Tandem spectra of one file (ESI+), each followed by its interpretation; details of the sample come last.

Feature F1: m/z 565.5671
565.5678:17[C36H73N2O2+ precursor] 327.3371:21[C20H43N2O+] 310.3102:100[C20H40NO+] 309.3263:31[C20H41N2+] 299.3055:22[C18H39N2O+] 282.2791:99[C18H36NO+] 281.2951:28[C18H37N2+]
Assignment: Likely N-[2-(hexadecanoylamino)ethyl]octadecanamide, CCCCCCCCCCCCCCCCCC(=O)NCCNC(=O)CCCCCCCCCCCCCCC or a close isomer (C36H72N2O2, [M+H]+). Class: Fatty Acyls. Elutes at 656 s.
Candidates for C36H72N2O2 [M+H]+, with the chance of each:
  N-[2-(hexadecanoylamino)ethyl]octadecanamide, CCCCCCCCCCCCCCCCCC(=O)NCCNC(=O)CCCCCCCCCCCCCCC 0.73
  not listed 0.27

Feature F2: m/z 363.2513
363.2516:100[C22H35O4+ precursor] 224.9734:3 217.1235:1[C14H17O2+] 149.0237:11[C8H5O3+] 137.0960:3[C9H13O+] 121.1013:1[C9H13+] 109.1013:1[C8H13+] 95.0856:1[C7H11+] 90.9767:2 81.0703:1[C6H9+]
Assignment: Likely formula C22H34O4 ([M+H]+, ion C22H35O4+). This scan alone may not settle the call. Elutes at 606 s.

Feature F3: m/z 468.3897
451.3639:27[C24H51O7+ loss of NH3] 433.2932:15 283.1749:26[C12H27O7+] 177.1125:13 143.0705:22[C7H11O3+] 135.1168:6[C10H15+] 133.0862:53 95.0857:6[C7H11+] 89.0599:100 85.1015:13[C6H13+]
Assignment: Likely formula C24H50O7 ([M+NH4]+, ion C24H54NO7+). Class: Organooxygen compounds. Elutes at 654 s.
Candidates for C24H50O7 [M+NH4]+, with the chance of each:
  Hexaethylene glycol monododecyl ether, CCCCCCCCCCCCOCCOCCOCCOCCOCCOCCO 0.28
  CCCCCCCCCCC(C)OCCOCCOCCOCCOCCOCCO (in silico) 0.05
  not listed 0.67

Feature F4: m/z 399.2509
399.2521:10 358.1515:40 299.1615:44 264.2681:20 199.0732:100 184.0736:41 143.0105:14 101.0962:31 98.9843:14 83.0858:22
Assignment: Ranked ion formulas (unconfirmed): C18H40O7P+, score 0.65. The first would be C18H39O7P as [M+H]+. Assuming C18H40O7P+: assigned ions: 299.1615 C12H28O6P+, 199.0732 C6H16O5P+, 143.0105 C2H8O5P+, 101.0962 C6H13O+, 98.9843 H4O4P+, 83.0858 C6H11+. Elutes at 630 s.

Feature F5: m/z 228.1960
228.1962:100[C13H26NO2+ precursor] 211.1697:16[C13H23O2+ loss of NH3] 196.1697:21[C12H22NO+ loss of CH4O] 175.1480:13[C13H19+ loss of 2 H2O + NH3] 163.9396:12 161.1329:16[C12H17+ loss of CH9NO2] 133.1016:13[C10H13+ loss of C3H13NO2] 109.1014:17[C8H13+] 95.0856:39[C7H11+] 81.0702:23[C6H9+]
Assignment: Likely formula C13H25NO2 ([M+H]+, ion C13H26NO2+). Elutes at 516 s.

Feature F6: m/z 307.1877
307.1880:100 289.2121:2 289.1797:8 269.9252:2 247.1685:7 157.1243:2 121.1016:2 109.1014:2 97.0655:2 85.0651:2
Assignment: Composition C16H28NaO4+; not identified further. This ion alone may not settle the call. Elutes at 560 s.

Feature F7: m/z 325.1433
279.1014:10[C18H15O3+ loss of C2H6O] 251.1069:60[C17H15O2+ loss of C3H6O2] 251.0705:66[C16H11O3+ loss of C4H10O] 233.0601:100 223.0759:98[C15H11O2+] 207.1173:19[C16H15+] 205.0650:32[C15H9O+] 195.0808:37[C14H11O+] 179.0858:64[C14H11+] 167.0859:34[C13H11+]
Assignment: Likely formula C20H20O4 ([M+H]+, ion C20H21O4+). Elutes at 619 s.
Candidates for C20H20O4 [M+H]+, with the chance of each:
  diethyl (E)-2,3-diphenylbut-2-enedioate, CCOC(=O)C(=C(C(=O)OCC)c1ccccc1)c1ccccc1 0.34
  not listed 0.66

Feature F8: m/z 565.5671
565.5665:18[C36H73N2O2+ precursor] 327.3372:21[C20H43N2O+] 310.3101:100[C20H40NO+] 309.3261:30[C20H41N2+] 299.3053:21[C18H39N2O+] 282.2790:99[C18H36NO+] 281.2950:32[C18H37N2+]
Assignment: Likely N-[2-(hexadecanoylamino)ethyl]octadecanamide, CCCCCCCCCCCCCCCCCC(=O)NCCNC(=O)CCCCCCCCCCCCCCC or a close isomer (C36H72N2O2, [M+H]+). Class: Fatty Acyls. Elutes at 643 s.
Candidates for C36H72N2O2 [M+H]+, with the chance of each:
  N-[2-(hexadecanoylamino)ethyl]octadecanamide, CCCCCCCCCCCCCCCCCC(=O)NCCNC(=O)CCCCCCCCCCCCCCC 0.73
  not listed 0.27

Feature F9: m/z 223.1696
223.1703:58[C14H23O2+ precursor] 205.1588:23[C14H21O+ loss of H2O] 205.1224:29 199.9969:26 177.0548:25 176.9810:20 149.1330:31[C11H17+ loss of C3H6O2] 149.0235:100 147.1170:25[C11H15+ loss of C3H8O2] 133.1013:34[C10H13+ loss of C4H10O2]
Assignment: Composition C14H23O2+; not identified further. Elutes at 529 s.

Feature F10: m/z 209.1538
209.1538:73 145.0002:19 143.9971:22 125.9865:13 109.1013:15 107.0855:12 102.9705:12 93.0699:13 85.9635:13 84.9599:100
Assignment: Composition C13H21O2+; not identified further. This scan alone may not settle the call. Some main peaks are unassigned, so the spectrum may be mixed. Elutes at 522 s.

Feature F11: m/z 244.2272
244.2275:93[C14H30NO2+ precursor] 227.2011:100[C14H27O2+ loss of NH3] 226.2167:19[C14H28NO+ loss of H2O] 202.0865:51 191.1799:30[C14H23+ loss of 2 H2O + NH3] 123.1169:20[C9H15+] 109.1014:22[C8H13+] 95.0857:45[C7H11+] 83.0858:19[C6H11+] 81.0701:19[C6H9+]
Assignment: A weak lead: NAE 12:0, C14H29NO2, [M+H]+. Elutes at 589 s.

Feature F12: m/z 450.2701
444.9761:4 415.2332:75[C21H35O8+ loss of H2O + NH3] 397.2246:25 245.1377:35 227.1281:100[C12H19O4+] 189.1124:54[C9H17O4+] 171.1021:6[C9H15O3+] 125.0964:37[C8H13O+] 107.0858:7[C8H11+] 97.1016:24[C7H13+]
Assignment: Tentative composition C21H40NO9+. Elutes at 484 s.

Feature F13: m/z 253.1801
253.1793:100[C15H25O3+ precursor] 235.1333:12 211.1688:7[C13H23O2+ loss of C2H2O] 193.1228:8[C12H17O2+ loss of C3H8O] 175.1481:13[C13H19+ loss of C2H6O3] 147.1169:7[C11H15+] 133.1015:8[C10H13+] 121.1016:8[C9H13+] 109.1013:14[C8H13+] 107.0857:7[C8H11+]
Assignment: Likely formula C15H24O3 ([M+H]+, ion C15H25O3+). Elutes at 488 s.

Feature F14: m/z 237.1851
237.1851:100[C15H25O2+ precursor] 219.1746:36[C15H23O+ loss of H2O] 219.1382:53 177.1273:53[C12H17O+ loss of C3H8O] 173.1329:80[C13H17+ loss of C2H8O2] 161.1333:25[C12H17+ loss of C3H8O2] 149.1330:26[C11H17+ loss of C4H8O2] 133.1015:38[C10H13+] 121.1012:40[C9H13+] 107.0857:34[C8H11+]
Assignment: Likely formula C15H24O2 ([M+H]+, ion C15H25O2+). Elutes at 566 s.

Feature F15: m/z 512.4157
495.3904:16[C26H55O8+ loss of NH3] 327.2007:11[C14H31O8+] 283.2632:89 274.2733:7[C16H36NO2+] 256.2638:100[C16H34NO+] 177.1127:19[C8H17O4+] 133.0860:54[C6H13O3+] 89.0599:77[C4H9O2+] 88.0760:7 85.1013:13[C6H13+]
Assignment: Tentative composition C26H58NO8+. Class: Organooxygen compounds. Elutes at 653 s.

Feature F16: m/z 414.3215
397.2951:10[C23H41O5+ loss of NH3] 271.1540:100[C14H23O5+] 209.1174:12[C12H17O3+] 177.1124:6 165.0912:38[C10H13O2+] 133.0861:20 121.0649:53[C8H9O+] 93.0700:6[C7H9+] 89.0599:38 85.1014:16[C6H13+]
Assignment: Likely formula C23H40O5 ([M+NH4]+, ion C23H44NO5+). Elutes at 642 s.
Candidates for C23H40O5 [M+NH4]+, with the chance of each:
  CCCCCCC(C)(C)c1ccc(OCCOCCOCCOCCO)cc1 0.30
  not listed 0.70

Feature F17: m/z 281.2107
281.2109:100[C17H29O3+ precursor] 253.2162:13[C16H29O2+ loss of CO] 163.0754:17 151.0966:13 109.1011:15[C8H13+] 105.0336:11[C7H5O+] 101.0598:12[C5H9O2+] 95.0857:17[C7H11+] 89.0599:15 81.0702:12[C6H9+]
Assignment: Tentative composition C17H29O3+. Elutes at 571 s.

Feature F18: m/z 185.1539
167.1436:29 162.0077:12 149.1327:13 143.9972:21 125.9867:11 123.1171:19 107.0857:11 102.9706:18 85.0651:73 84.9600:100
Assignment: Likely formula C11H20O2 ([M+H]+, ion C11H21O2+). Some main peaks are unassigned, so the spectrum may be mixed. Elutes at 489 s.

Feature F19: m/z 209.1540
209.1537:48[C13H21O2+ precursor] 191.1428:23[C13H19O+ loss of H2O] 173.1333:28[C13H17+ loss of 2 H2O] 145.0005:16 143.9972:21 133.1016:45[C10H13+ loss of C3H8O2] 125.0964:15[C8H13O+ loss of C5H8O] 107.0858:19[C8H11+] 95.0858:14[C7H11+] 84.9600:100
Assignment: Composition C13H21O2+; not identified further. Possibly formed in the source. Elutes at 494 s.

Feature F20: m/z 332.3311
332.3312:100[C23H42N+ precursor] 240.2687:20[C16H34N+ loss of C7H8] 149.0597:2 91.0543:34[C7H7+]
Assignment: Tentatively Benzyl-dimethyl-tetradecylammonium, CCCCCCCCCCCCCC[N+](C)(C)Cc1ccccc1 or a related isomer (C23H42N, [M]+). Class: Benzene and substituted derivatives. Elutes at 622 s.
Candidates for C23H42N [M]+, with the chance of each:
  Benzyl-dimethyl-tetradecylammonium, CCCCCCCCCCCCCC[N+](C)(C)Cc1ccccc1 0.32
  not listed 0.68

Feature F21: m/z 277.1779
277.1781:100[C15H26NaO3+ precursor] 259.1684:3[C15H24NaO2+ loss of H2O] 259.1326:2 235.1695:22[C15H23O2+ loss of H3NaO] 203.1061:3 195.8602:2 157.0503:3 119.0856:3[C9H11+] 107.0853:2[C8H11+] 81.0702:2[C6H9+]
Assignment: Tentative composition C15H26NaO3+. This ion alone may not settle the call. Elutes at 539 s.

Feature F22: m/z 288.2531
270.2790:5 106.0864:100[C4H12NO2+] 88.0759:48[C4H10NO+] 85.1014:8[C6H13+]
Assignment: Tentative composition C16H34NO3+. This scan alone may not settle the call. Elutes at 543 s.

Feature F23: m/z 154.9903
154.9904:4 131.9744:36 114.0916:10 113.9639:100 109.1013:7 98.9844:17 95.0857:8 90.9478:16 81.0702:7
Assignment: Probably not a sample metabolite as such: iron adduct ion, FeC4H7N2O+. Elutes at 614 s.

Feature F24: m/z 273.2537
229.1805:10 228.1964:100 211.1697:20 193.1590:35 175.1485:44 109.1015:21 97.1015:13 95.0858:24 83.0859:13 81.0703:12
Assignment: Losses from the precursor: C2H7N to 228.1964. Low-mass fragments fit 109.1015 C8H13+, 97.1015 C7H13+, 95.0858 C7H11+, 83.0859 C6H11+, 81.0703 C6H9+. Ranked ion formulas (unconfirmed): C15H33N2O2+, score 0.10. Elutes at 492 s.

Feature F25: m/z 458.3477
441.3214:30[C25H45O6+ loss of NH3] 315.1803:100[C16H27O6+] 291.2315:22 247.2058:17[C17H27O+] 209.1173:20[C12H17O3+] 165.0913:50[C10H13O2+] 133.0860:60 121.0649:72[C8H9O+] 89.0599:75 85.1014:22[C6H13+]
Assignment: Tentatively CCCCCCCCCc1ccc(OCCOCCOCCOCCOCCO)cc1 or a related isomer (C25H44O6, [M+NH4]+). Class: Benzene and substituted derivatives. Elutes at 642 s.
Candidates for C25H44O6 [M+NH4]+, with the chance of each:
  CCCCCCC(C)(C)c1ccc(OCCOCCOCCOCCOCCO)cc1 0.28
  CCCCCCCCCc1ccc(OCCOCCOCCOCCOCCO)cc1 0.14
  not listed 0.58

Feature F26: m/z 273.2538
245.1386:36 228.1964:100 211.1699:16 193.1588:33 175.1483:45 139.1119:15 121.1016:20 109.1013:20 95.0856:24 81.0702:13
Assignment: Losses from the precursor: C2H7N to 228.1964. Low-mass fragments fit 109.1013 C8H13+, 95.0856 C7H11+, 81.0702 C6H9+. Elutes at 487 s.

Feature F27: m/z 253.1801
253.1799:87[C15H25O3+ precursor] 235.1699:36[C15H23O2+ loss of H2O] 177.1281:24[C12H17O+ loss of C3H8O2] 159.1174:25[C12H15+ loss of C3H10O3] 149.1328:59[C11H17+] 148.0252:49 121.1015:19[C9H13+] 116.0531:100 109.1014:27[C8H13+] 88.0218:42
Assignment: Composition C15H25O3+; not identified further. Elutes at 507 s.

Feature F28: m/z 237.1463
237.1479:100[C12H22NaO3+ precursor] 219.1382:36 191.1431:19 191.1063:11 177.1277:18[C12H17O+ loss of H5NaO2] 159.1173:8[C12H15+ loss of H7NaO3] 123.0808:9[C8H11O+] 119.0858:9[C9H11+] 107.0856:9[C8H11+] 93.0701:10[C7H9+]
Assignment: Likely formula C12H22O3 ([M+Na]+, ion C12H22NaO3+). This ion alone may not settle the call. Elutes at 506 s.

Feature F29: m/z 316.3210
316.3207:100[C19H42NO2+ precursor] 281.2110:27 253.2161:10 116.0710:4 109.1011:3[C8H13+] 106.0864:24 95.0856:3[C7H11+] 88.0759:10 85.1012:3[C6H13+] 81.0700:2[C6H9+]
Assignment: Composition C19H42NO2+; not identified further. Elutes at 583 s.

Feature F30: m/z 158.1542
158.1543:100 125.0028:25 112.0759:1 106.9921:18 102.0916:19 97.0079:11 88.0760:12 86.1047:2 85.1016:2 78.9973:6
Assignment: Likely formula C9H19NO ([M+H]+, ion C9H20NO+). Elutes at 484 s.

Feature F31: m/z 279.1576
279.1572:34[C16H23O4+ precursor] 261.1490:4[C16H21O3+ loss of H2O] 219.0574:3 149.0236:100[C8H5O3+] 80.9482:9
Assignment: Likely formula C16H22O4 ([M+H]+, ion C16H23O4+). Class: Benzene and substituted derivatives. Elutes at 513 s.
Candidates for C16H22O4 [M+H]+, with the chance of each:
  Dibutyl phthalate, CCCCOC(=O)c1ccccc1C(=O)OCCCC 0.30
  MEHP, CCCCC(CC)COC(=O)c1ccccc1C(=O)O 0.17
  Diisobutyl phthalate, CC(C)COC(=O)c1ccccc1C(=O)OCC(C)C 0.13
  Octyl hydrogen phthalate, CCCCCCCCOC(=O)c1ccccc1C(=O)O 0.06
  not listed 0.34

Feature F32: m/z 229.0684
229.0685:77[C14H13OS+ precursor] 212.0659:100[C14H12S+•] 194.1626:9 176.1521:19 110.1046:8 109.1015:11 96.0890:13 95.0857:15 83.0856:5 81.0703:7[C6H9+]
Assignment: Tentative composition C14H13OS+. Elutes at 502 s.

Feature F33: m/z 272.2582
272.2584:100[C16H34NO2+ precursor] 255.1592:1 254.2488:7[C16H32NO+ loss of H2O] 237.1851:11 195.1373:2 161.1321:1 109.1012:1[C8H13+] 109.0650:1 104.0707:16[C4H10NO2+] 100.0757:1[C5H10NO+]
Assignment: Likely formula C16H33NO2 ([M+H]+, ion C16H34NO2+). Elutes at 544 s.

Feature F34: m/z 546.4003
529.3743:29[C29H53O8+ loss of NH3] 403.2336:26[C20H35O8+] 291.2317:36[C19H31O2+] 247.2058:26[C17H27O+] 177.1125:19 165.0912:23[C10H13O2+] 133.0861:70 121.0649:33[C8H9O+] 89.0599:100 85.1013:20[C6H13+]
Assignment: Tentatively CCCCCCCCCc1ccc(OCCOCCOCCOCCOCCOCCOCCO)cc1 or a related isomer (C29H52O8, [M+NH4]+). Class: Benzene and substituted derivatives. Elutes at 642 s.
Candidates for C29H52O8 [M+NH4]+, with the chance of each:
  CCCCCCCCCc1ccc(OCCOCCOCCOCCOCCOCCOCCO)cc1 0.22
  CCCCCCC(C)(C)c1ccc(OCCOCCOCCOCCOCCOCCOCCO)cc1 0.18
  not listed 0.60

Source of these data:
Source given for the study: environmental samples
Mass spectrometer: Q-Exactive
Preparation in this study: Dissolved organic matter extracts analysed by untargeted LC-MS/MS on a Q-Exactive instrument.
Method: Q-Exactive LC-MS/MS
Material: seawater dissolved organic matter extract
Title: DOM Scripps Pier - 02162016
Tags: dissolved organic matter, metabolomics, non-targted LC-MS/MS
